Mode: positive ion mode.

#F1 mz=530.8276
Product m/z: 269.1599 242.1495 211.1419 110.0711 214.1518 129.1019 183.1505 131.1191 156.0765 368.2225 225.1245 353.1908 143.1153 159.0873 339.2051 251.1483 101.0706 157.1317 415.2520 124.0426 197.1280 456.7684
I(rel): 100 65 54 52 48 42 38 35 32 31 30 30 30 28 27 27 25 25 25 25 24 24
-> Low-mass fragments fit 101.0706 C4H9N2O+. Eluted at 298 s.

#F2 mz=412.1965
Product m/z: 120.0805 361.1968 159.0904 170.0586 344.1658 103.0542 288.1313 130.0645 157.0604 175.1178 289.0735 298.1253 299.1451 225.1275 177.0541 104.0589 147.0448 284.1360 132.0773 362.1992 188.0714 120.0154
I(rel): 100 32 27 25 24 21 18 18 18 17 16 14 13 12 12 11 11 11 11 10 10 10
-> Low-mass fragments fit 157.0604 C6H9N2O3+, 130.0645 C9H8N+, 103.0542 C8H7+. Often a marker: 130.0645 (indole methylene); isomers are possible. Eluted at 297 s.

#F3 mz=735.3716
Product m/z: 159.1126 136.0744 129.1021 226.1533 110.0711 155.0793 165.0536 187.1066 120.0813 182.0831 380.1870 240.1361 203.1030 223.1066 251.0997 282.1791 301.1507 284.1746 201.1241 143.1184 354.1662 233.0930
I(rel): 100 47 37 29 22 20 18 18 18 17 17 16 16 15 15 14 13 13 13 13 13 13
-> Low-mass fragments fit 143.1184 C7H15N2O+. Eluted at 298 s.

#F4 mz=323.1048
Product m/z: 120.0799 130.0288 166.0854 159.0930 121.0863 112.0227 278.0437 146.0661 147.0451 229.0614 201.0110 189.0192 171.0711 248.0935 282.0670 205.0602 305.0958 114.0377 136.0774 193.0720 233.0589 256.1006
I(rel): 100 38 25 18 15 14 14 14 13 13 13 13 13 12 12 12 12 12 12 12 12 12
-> Neutral losses: H2O to 305.0958. Eluted at 299 s.

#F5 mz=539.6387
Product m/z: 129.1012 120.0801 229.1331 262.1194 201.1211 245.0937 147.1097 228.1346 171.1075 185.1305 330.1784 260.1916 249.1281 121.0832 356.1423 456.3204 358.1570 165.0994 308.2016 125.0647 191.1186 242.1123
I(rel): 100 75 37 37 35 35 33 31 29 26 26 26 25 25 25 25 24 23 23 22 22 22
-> Unknown. Eluted at 297 s.

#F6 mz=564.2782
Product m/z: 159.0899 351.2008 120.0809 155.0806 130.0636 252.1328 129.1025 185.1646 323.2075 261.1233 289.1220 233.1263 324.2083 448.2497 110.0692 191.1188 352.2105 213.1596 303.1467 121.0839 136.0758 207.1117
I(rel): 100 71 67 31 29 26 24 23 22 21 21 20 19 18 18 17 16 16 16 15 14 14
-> Low-mass fragments fit 136.0758 C8H10NO+. Eluted at 297 s.

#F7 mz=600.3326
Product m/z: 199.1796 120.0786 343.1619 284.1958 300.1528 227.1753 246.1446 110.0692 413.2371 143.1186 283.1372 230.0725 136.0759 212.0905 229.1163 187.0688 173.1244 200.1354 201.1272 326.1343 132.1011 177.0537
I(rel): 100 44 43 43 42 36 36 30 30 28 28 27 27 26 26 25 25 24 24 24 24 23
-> Low-mass fragments fit 143.1186 C7H15N2O+, 136.0759 C8H10NO+. Often a marker: 136.0759 (tyrosine immonium); isomers are possible. Eluted at 300 s.

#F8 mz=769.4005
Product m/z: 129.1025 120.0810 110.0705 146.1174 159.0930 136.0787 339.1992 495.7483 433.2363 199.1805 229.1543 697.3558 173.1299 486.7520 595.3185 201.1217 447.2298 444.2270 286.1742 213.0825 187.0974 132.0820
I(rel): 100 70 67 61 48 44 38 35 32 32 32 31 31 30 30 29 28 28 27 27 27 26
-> Low-mass fragments fit 110.0705 C5H8N3+. Often a marker: 110.0705 (histidine immonium); isomers are possible. Eluted at 299 s.

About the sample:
Organism or sample type: Mus musculus
Acquired on: maXis
Preparation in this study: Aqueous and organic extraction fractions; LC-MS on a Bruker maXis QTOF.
Extract: aqueous
Title: Mouse dataset
Tags: Mouse
